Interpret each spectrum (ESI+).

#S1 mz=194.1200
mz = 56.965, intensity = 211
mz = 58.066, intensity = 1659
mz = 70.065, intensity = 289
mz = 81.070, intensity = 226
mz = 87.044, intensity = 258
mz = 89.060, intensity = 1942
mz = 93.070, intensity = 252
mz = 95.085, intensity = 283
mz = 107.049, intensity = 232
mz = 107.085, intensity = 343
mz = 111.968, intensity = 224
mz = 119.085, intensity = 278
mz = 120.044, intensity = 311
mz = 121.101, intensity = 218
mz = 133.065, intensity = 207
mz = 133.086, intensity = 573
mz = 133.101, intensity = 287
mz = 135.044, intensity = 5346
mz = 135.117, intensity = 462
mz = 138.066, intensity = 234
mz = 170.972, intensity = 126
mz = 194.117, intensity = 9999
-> Ion C11H16NO2+, likely [M+H]+ of C11H15NO2; structure open. (p = 0.80). Observed at 161 s.
Ranked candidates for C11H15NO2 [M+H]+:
- Butyl 4-aminobenzoate, CCCCOC(=O)c1ccc(N)cc1: 0.20
- pentyl pyridine-4-carboxylate, CCCCCOC(=O)c1ccncc1: 0.04
- not listed: 0.76
Peaks:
- 194.117 precursor
- 135.117 C10H15+ (loss of CHNO2)
- 135.044 C8H7O2+ (loss of C3H9N)
- 133.101 C10H13+ (loss of CH3NO2)
- 121.101 C9H13+ (loss of C2H3NO2)
- 120.044 C7H6NO+ (loss of C4H10O)
- 119.085 C9H11+ (loss of C2H5NO2)
- 107.085 C8H11+ (loss of C3H5NO2)
- 107.049 C7H7O+ (loss of C4H9NO)
- 95.085 C7H11+ (loss of C4H5NO2)
- 93.070 C7H9+
- 87.044 C4H7O2+
- 81.070 C6H9+
- 70.065 C4H8N+
- 58.066 C3H8N+

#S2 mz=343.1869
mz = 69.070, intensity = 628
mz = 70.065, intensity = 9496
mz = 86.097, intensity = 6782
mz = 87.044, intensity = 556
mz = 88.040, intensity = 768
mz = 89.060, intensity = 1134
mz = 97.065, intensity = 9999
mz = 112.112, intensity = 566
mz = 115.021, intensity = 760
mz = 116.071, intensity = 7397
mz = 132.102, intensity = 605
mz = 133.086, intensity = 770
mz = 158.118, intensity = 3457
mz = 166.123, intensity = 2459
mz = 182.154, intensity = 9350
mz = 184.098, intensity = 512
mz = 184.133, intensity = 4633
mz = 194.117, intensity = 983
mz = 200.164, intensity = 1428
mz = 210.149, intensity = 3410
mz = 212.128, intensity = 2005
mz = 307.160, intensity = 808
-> Fragments with one fitting formula: 158.118 C8H16NO2+, 116.071 C5H10NO2+, 112.112 C7H14N+, 89.060 C4H9O2+, 88.040 C3H6NO2+, 87.044 C4H7O2+, 86.097 C5H12N+, 70.065 C4H8N+, 69.070 C5H9+. Tentative formulas, best first: C16H27N2O6+, score 0.30. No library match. Observed at 163 s.

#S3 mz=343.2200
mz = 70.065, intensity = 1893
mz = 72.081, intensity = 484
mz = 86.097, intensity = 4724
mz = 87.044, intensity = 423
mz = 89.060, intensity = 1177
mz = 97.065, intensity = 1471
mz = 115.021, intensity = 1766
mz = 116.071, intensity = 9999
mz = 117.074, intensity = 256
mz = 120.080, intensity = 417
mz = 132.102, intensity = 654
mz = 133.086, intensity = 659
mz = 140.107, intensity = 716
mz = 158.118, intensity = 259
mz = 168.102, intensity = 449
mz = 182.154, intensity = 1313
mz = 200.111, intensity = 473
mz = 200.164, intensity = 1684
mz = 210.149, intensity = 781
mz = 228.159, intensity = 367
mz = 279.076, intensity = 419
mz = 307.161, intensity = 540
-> Fragments with one fitting formula: 132.102 C6H14NO2+, 116.071 C5H10NO2+, 89.060 C4H9O2+, 86.097 C5H12N+, 70.065 C4H8N+. No confident formula. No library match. Observed at 165 s.

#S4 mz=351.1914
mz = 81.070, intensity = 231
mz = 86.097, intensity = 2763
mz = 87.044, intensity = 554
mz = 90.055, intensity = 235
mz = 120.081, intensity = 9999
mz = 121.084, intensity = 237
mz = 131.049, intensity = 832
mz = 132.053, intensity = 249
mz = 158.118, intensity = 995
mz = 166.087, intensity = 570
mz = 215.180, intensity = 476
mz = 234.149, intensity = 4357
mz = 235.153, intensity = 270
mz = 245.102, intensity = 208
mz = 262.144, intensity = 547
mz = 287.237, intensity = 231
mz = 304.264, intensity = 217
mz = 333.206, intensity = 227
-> Ion C18H27N2O5+, likely [M+H]+ of C18H26N2O5; structure open. (p = 0.83). Observed at 170 s.
Ranked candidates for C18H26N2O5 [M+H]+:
- CC(C)CC(NC(=O)C(C)O)C(=O)NC(Cc1ccccc1)C(=O)O (in silico): 0.08
- CCOC(=O)NC(CC(C)C)C(=O)NC(Cc1ccccc1)C(=O)O: 0.03
- not listed: 0.89
Peaks:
- 262.144 C15H20NO3+ (loss of C3H7NO2)
- 234.149 C14H20NO2+
- 215.180 C16H23+
- 166.087 C9H12NO2+
- 158.118 C8H16NO2+
- 131.049 C9H7O+
- 120.081 C8H10N+
- 87.044 C4H7O2+
- 86.097 C5H12N+

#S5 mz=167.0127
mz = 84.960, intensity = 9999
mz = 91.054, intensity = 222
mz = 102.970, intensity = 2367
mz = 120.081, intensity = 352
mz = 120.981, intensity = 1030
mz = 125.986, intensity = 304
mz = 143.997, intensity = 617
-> Likely inorganic or metal-containing ion. (p = 0.80). Observed at 174 s.

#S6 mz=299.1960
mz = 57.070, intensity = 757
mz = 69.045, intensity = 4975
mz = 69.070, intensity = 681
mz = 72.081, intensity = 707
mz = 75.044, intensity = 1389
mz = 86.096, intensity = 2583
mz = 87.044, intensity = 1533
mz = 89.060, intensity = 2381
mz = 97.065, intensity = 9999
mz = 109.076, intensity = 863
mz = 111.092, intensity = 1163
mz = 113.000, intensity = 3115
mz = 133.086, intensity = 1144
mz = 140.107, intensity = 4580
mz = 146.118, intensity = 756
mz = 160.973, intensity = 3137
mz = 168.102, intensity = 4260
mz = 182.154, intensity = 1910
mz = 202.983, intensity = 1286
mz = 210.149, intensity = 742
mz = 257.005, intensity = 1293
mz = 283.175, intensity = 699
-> Ion C15H27N2O4+, likely [M+H]+ of C15H26N2O4; structure open. A better scan would help confirm this. (p = 0.81). Observed at 174 s.
Peaks:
- 210.149 C12H20NO2+ (loss of C3H7NO2)
- 182.154 C11H20NO+
- 168.102 C9H14NO2+
- 146.118 C7H16NO2+
- 140.107 C8H14NO+
- 111.092 C6H11N2+
- 109.076 C6H9N2+
- 97.065 C6H9O+
- 87.044 C4H7O2+
- 86.096 C5H12N+
- 75.044 C3H7O2+
- 72.081 C4H10N+
- 69.070 C5H9+
- 69.045 C3H5N2+
- 57.070 C4H9+

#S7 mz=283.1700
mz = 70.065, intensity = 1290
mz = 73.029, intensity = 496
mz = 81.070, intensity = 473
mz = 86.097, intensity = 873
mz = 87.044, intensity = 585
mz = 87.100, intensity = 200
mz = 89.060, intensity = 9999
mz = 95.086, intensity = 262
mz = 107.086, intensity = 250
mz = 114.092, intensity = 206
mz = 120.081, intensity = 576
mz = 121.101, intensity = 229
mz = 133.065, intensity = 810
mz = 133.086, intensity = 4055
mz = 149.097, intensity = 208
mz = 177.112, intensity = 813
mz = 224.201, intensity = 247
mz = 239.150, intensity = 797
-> Fragments with one fitting formula: 120.081 C8H10N+, 89.060 C4H9O2+, 87.044 C4H7O2+, 86.097 C5H12N+, 70.065 C4H8N+. No confident formula. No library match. Observed at 178 s.

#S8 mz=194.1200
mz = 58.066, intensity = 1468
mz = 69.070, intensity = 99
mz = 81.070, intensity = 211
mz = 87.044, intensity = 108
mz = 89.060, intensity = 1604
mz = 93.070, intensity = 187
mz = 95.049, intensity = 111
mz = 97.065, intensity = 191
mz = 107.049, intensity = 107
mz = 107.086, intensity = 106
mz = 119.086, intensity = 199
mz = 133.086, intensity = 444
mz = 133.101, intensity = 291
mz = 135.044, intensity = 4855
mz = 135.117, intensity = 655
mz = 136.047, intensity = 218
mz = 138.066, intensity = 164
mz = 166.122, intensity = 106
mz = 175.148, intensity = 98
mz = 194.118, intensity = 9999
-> Ion C11H16NO2+, likely [M+H]+ of C11H15NO2; structure open. (p = 0.80). Observed at 185 s.
Ranked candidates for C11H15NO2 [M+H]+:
- Butyl 4-aminobenzoate, CCCCOC(=O)c1ccc(N)cc1: 0.20
- pentyl pyridine-4-carboxylate, CCCCCOC(=O)c1ccncc1: 0.04
- not listed: 0.76
Peaks:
- 194.118 precursor
- 135.117 C10H15+ (loss of CHNO2)
- 135.044 C8H7O2+ (loss of C3H9N)
- 133.101 C10H13+ (loss of CH3NO2)
- 119.086 C9H11+ (loss of C2H5NO2)
- 81.070 C6H9+
- 58.066 C3H8N+

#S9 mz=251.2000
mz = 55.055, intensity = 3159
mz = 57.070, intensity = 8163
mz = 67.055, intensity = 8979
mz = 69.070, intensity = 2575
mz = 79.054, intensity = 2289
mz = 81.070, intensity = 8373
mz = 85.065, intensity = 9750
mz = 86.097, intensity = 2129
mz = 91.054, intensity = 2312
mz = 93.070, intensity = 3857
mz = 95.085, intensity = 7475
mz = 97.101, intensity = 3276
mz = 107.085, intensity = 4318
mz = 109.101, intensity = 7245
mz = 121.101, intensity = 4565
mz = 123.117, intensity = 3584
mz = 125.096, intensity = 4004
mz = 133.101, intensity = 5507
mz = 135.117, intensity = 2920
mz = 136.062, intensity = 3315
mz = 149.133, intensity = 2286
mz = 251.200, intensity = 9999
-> Fragments with one fitting formula: 149.133 C11H17+, 135.117 C10H15+, 133.101 C10H13+, 125.096 C8H13O+, 123.117 C9H15+, 121.101 C9H13+, 109.101 C8H13+, 107.085 C8H11+, 97.101 C7H13+, 95.085 C7H11+, 93.070 C7H9+, 91.054 C7H7+, 86.097 C5H12N+, 85.065 C5H9O+, 81.070 C6H9+, 79.054 C6H7+, 69.070 C5H9+, 67.055 C5H7+, 57.070 C4H9+, 55.055 C4H7+. No confident formula. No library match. Observed at 189 s.

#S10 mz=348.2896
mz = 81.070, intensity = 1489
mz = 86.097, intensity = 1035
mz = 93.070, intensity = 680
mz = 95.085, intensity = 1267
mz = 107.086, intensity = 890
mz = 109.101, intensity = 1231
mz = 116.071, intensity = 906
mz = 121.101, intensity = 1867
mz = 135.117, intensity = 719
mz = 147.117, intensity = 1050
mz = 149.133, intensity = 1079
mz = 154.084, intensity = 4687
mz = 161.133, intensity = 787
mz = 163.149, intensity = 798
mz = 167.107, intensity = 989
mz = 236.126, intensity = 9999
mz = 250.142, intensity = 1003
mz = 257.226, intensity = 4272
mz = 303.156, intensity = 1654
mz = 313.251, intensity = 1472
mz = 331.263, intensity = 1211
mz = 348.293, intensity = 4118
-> Ion formula C22H38NO2+; adduct and structure open. Observed at 190 s.

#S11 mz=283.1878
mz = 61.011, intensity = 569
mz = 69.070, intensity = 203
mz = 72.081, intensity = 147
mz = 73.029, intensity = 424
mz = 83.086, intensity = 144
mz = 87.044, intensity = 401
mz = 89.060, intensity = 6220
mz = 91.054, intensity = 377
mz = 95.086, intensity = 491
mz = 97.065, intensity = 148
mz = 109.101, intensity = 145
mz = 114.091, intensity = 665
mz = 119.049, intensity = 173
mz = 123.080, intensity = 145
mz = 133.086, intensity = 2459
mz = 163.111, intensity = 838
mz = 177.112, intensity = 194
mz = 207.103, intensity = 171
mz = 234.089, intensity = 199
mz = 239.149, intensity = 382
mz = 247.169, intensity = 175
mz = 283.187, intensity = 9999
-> Ion formula probably C14H28NaO4+. A better scan would help confirm this. (p = 0.80). Observed at 190 s.
Peaks:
- 283.187 precursor
- 163.111 C11H15O+
- 95.086 C7H11+
- 91.054 C7H7+
- 87.044 C4H7O2+
- 73.029 C3H5O2+

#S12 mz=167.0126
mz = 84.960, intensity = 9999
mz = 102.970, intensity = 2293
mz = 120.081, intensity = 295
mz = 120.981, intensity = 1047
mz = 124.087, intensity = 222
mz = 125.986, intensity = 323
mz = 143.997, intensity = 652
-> Likely inorganic or metal-containing ion. (p = 0.80). Observed at 195 s.

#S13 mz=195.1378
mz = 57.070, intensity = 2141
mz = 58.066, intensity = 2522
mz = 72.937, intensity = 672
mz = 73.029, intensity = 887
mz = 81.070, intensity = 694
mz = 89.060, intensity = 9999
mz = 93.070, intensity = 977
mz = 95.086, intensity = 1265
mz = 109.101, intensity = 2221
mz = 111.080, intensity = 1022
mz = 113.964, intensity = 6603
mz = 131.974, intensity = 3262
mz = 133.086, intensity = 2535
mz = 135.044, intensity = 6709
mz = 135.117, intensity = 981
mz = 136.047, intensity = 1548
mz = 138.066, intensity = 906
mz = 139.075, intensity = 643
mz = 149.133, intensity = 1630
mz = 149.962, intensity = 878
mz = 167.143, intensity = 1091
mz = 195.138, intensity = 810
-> Ion C12H19O2+, likely [M+H]+ of C12H18O2; structure open. Observed at 203 s.

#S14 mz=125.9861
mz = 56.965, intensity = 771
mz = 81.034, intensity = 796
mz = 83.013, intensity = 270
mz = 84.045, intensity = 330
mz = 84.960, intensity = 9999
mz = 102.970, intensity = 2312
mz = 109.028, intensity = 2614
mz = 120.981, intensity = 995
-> Probably not a sample metabolite as such: calcium adduct ion, CaC3H4NO2+. (p = 0.65). Observed at 205 s.

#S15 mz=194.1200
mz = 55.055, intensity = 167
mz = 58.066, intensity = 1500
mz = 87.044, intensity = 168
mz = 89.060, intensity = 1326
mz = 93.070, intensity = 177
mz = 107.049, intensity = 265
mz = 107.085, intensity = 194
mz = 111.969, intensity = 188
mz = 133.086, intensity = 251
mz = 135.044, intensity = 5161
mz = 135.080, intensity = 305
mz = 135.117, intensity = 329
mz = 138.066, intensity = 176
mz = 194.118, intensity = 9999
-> Ion C11H16NO2+, likely [M+H]+ of C11H15NO2; structure open. (p = 0.81). Observed at 207 s.
Ranked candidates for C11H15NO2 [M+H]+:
- Butyl 4-aminobenzoate, CCCCOC(=O)c1ccc(N)cc1: 0.20
- pentyl pyridine-4-carboxylate, CCCCCOC(=O)c1ccncc1: 0.04
- not listed: 0.76
Peaks:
- 194.118 precursor
- 135.117 C10H15+ (loss of CHNO2)
- 135.080 C9H11O+ (loss of C2H5NO)
- 135.044 C8H7O2+ (loss of C3H9N)
- 107.049 C7H7O+ (loss of C4H9NO)
- 58.066 C3H8N+

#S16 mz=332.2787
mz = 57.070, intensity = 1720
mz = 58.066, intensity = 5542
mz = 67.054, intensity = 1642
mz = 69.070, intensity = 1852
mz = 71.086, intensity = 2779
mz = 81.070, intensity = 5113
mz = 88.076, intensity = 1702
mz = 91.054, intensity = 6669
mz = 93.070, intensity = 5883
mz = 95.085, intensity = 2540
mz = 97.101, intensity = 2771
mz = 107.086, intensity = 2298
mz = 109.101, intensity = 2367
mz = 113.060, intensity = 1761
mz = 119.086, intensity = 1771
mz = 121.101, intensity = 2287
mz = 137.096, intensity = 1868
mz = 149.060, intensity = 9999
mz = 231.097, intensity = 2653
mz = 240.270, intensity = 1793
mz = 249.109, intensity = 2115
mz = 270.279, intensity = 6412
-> Ion formula probably C18H38NO4+. (p = 0.57). Observed at 217 s.
Peaks:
- 270.279 C17H36NO+ (loss of CH2O3)
- 240.270 C16H34N+ (loss of C2H4O4)
- 137.096 C9H13O+
- 121.101 C9H13+
- 119.086 C9H11+
- 113.060 C6H9O2+
- 109.101 C8H13+
- 107.086 C8H11+
- 97.101 C7H13+
- 95.085 C7H11+
- 93.070 C7H9+
- 91.054 C7H7+
- 88.076 C4H10NO+
- 81.070 C6H9+
- 71.086 C5H11+
- 69.070 C5H9+
- 67.054 C5H7+
- 58.066 C3H8N+
- 57.070 C4H9+

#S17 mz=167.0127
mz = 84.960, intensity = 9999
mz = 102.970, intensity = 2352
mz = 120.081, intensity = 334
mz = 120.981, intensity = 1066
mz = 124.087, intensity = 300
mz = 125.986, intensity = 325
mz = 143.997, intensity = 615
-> Likely inorganic or metal-containing ion. (p = 0.80). Observed at 219 s.

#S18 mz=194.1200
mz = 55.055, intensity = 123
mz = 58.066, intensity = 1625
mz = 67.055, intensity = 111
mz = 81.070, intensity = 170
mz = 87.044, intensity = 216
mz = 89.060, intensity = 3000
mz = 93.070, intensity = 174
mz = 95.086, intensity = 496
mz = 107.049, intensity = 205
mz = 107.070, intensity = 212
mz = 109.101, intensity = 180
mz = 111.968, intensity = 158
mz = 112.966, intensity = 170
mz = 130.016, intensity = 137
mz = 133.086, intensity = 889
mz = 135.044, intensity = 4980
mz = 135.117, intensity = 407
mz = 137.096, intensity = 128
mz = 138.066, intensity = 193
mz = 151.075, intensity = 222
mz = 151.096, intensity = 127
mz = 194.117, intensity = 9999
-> Ion C11H16NO2+, likely [M+H]+ of C11H15NO2; structure open. (p = 0.80). Observed at 231 s.
Ranked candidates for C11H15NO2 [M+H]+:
- Butyl 4-aminobenzoate, CCCCOC(=O)c1ccc(N)cc1: 0.20
- pentyl pyridine-4-carboxylate, CCCCCOC(=O)c1ccncc1: 0.04
- not listed: 0.76
Peaks:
- 194.117 precursor
- 151.075 C9H11O2+ (loss of C2H5N)
- 135.117 C10H15+ (loss of CHNO2)
- 135.044 C8H7O2+ (loss of C3H9N)
- 107.049 C7H7O+ (loss of C4H9NO)
- 95.086 C7H11+ (loss of C4H5NO2)
- 87.044 C4H7O2+
- 58.066 C3H8N+

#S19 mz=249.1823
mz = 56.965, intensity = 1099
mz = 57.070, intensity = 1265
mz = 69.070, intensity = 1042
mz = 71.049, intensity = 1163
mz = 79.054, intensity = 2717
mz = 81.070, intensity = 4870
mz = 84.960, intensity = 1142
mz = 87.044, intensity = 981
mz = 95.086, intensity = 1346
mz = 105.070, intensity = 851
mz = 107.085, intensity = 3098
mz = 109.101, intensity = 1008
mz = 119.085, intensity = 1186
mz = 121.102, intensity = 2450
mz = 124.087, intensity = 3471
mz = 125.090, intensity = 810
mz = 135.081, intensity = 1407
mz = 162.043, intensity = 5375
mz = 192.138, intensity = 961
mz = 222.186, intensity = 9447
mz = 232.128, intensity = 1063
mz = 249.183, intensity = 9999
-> Ion C14H26NaO2+, likely [M+Na]+ of C14H26O2; structure open. Another ion of the same compound would help confirm this. (p = 0.89). Observed at 236 s.
Peaks:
- 249.183 precursor
- 121.102 C9H13+
- 119.085 C9H11+
- 109.101 C8H13+
- 107.085 C8H11+
- 105.070 C8H9+
- 95.086 C7H11+
- 87.044 C4H7O2+
- 81.070 C6H9+
- 79.054 C6H7+
- 71.049 C4H7O+
- 69.070 C5H9+
- 57.070 C4H9+

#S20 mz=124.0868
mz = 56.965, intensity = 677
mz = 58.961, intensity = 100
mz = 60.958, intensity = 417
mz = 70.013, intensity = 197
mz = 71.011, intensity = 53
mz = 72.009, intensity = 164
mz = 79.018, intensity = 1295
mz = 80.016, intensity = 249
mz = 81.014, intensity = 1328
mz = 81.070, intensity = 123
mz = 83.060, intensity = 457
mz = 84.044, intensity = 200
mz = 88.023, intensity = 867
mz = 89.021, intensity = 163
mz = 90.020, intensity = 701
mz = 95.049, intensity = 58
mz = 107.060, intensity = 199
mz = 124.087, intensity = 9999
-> Ion formula C6H10N3+; adduct and structure open. Observed at 238 s.

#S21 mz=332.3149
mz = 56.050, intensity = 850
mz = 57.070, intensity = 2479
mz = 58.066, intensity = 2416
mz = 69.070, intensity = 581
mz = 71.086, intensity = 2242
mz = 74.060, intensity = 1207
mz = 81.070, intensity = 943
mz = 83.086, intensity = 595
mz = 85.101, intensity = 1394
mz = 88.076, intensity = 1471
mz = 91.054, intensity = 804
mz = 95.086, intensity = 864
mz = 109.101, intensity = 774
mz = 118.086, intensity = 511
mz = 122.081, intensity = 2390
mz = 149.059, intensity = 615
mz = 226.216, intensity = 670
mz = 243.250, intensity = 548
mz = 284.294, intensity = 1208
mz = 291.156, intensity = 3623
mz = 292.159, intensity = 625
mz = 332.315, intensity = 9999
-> Ion formula probably C19H42NO3+. (p = 0.61). Observed at 238 s.
Peaks:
- 332.315 precursor
- 284.294 C18H38NO+ (loss of CH4O2)
- 122.081 C4H12NO3+
- 118.086 C5H12NO2+
- 109.101 C8H13+
- 95.086 C7H11+
- 91.054 C7H7+
- 88.076 C4H10NO+
- 85.101 C6H13+
- 83.086 C6H11+
- 81.070 C6H9+
- 74.060 C3H8NO+
- 71.086 C5H11+
- 69.070 C5H9+
- 58.066 C3H8N+
- 57.070 C4H9+
- 56.050 C3H6N+

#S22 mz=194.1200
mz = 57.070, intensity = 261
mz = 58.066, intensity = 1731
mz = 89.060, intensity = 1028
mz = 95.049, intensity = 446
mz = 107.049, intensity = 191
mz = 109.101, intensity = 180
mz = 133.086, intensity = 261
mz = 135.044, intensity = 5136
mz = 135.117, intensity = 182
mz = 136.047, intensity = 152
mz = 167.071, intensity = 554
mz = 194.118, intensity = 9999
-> Ion C11H16NO2+, likely [M+H]+ of C11H15NO2; structure open. (p = 0.82). Observed at 243 s.
Ranked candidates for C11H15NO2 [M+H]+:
- Butyl 4-aminobenzoate, CCCCOC(=O)c1ccc(N)cc1: 0.20
- pentyl pyridine-4-carboxylate, CCCCCOC(=O)c1ccncc1: 0.04
- not listed: 0.76
Peaks:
- 194.118 precursor
- 135.044 C8H7O2+ (loss of C3H9N)
- 95.049 C6H7O+ (loss of C5H9NO)
- 58.066 C3H8N+
- 57.070 C4H9+

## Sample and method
Source given for the study: environmental samples
Mass spectrometer: Q Exactive
Preparation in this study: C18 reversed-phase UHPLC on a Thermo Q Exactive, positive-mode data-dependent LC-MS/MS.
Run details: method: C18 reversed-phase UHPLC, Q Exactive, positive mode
Study: EMP 500 Metabolomics
Tags: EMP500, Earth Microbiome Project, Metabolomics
